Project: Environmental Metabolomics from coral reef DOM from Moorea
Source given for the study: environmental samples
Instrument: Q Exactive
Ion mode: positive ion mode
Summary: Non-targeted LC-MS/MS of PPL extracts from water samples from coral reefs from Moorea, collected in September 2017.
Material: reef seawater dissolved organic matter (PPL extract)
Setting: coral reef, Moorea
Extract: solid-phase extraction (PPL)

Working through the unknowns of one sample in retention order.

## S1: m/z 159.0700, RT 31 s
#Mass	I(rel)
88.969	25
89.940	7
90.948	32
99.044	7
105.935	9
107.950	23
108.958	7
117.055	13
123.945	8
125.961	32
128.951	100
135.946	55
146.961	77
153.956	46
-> Likely inorganic or metal-containing ion.

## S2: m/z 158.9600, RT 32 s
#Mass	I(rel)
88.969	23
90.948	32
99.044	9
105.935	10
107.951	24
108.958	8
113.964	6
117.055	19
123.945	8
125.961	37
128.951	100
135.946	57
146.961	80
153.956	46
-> Likely inorganic or metal-containing ion.

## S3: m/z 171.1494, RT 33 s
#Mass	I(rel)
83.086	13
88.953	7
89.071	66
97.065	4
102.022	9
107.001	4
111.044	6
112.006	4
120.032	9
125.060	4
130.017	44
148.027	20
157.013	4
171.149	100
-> C9H19N2O+; most likely C9H18N2O as [M+H]+. No structure assigned.

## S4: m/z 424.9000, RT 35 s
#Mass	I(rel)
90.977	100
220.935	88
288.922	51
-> Likely inorganic or metal-containing ion. A better scan would help confirm this.

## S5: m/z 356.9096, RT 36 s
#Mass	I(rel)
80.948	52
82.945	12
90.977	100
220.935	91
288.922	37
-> Likely inorganic or metal-containing ion. A better scan would help confirm this.

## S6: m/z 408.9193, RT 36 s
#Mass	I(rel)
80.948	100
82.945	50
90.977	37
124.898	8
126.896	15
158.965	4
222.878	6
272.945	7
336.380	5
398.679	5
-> Likely inorganic or metal-containing ion. A better scan would help confirm this.

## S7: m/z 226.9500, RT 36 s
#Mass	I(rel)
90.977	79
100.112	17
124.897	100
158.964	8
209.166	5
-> Likely inorganic or metal-containing ion.

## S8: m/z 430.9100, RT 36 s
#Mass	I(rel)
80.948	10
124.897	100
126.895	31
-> Likely inorganic or metal-containing ion.

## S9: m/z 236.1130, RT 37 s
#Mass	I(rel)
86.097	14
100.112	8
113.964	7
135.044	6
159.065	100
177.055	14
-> Tentatively triacetin, CC(=O)OCC(COC(C)=O)OC(C)=O or a related isomer (C9H14O6, [M+NH4]+).
Peak formulas, by exact mass: m/z 135.044 C8H7O2+; m/z 159.065 C7H11O4+ (loss of C2H7NO2)
Structure candidates for C9H14O6 [M+NH4]+, most likely first: 38% triacetin, CC(=O)OCC(COC(C)=O)OC(C)=O; 62% something else

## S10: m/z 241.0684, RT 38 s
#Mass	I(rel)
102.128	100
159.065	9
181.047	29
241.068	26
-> Ion formula C9H14NaO6+; adduct and structure open. A better scan would help confirm this. Much of the strong signal is not assigned to this ion.

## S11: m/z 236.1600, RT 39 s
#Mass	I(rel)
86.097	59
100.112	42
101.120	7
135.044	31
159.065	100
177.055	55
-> Low-mass fragments fit 100.112 C6H14N+, 86.097 C5H12N+.

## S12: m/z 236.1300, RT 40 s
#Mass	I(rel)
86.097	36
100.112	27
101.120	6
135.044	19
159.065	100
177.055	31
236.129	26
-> Low-mass fragments fit 100.112 C6H14N+, 86.097 C5H12N+.

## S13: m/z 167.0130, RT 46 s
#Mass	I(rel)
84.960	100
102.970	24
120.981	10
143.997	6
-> Likely inorganic or metal-containing ion.

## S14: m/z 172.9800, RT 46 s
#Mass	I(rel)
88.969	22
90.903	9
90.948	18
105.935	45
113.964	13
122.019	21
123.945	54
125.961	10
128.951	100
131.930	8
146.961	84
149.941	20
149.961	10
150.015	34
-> Likely inorganic or metal-containing ion.

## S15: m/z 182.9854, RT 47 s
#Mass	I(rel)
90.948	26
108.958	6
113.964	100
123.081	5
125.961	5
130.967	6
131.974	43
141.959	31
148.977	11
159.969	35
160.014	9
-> Likely inorganic or metal-containing ion.
